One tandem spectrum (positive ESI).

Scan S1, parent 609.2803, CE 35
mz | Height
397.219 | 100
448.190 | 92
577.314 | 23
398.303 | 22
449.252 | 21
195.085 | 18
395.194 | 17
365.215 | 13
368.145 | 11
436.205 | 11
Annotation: Ion formula probably C33H41N2O9+. Confidence 0.88. Retention 2375 s.
Fragment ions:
448.190 C30H26NO3+ loss of C3H15NO6
395.194 C23H27N2O4+
365.215 C17H33O8+
195.085 C7H15O6+

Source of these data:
Species named by the depositors: Cucurbita maxima
MS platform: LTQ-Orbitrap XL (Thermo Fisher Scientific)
Sample metadata: treatment: boiled; isolate: KDRI2022_SE67_CM0001; tissue: fruit; organism: Cucurbita maxima
Data set: LC-MS analysis of boiled squash
Accession: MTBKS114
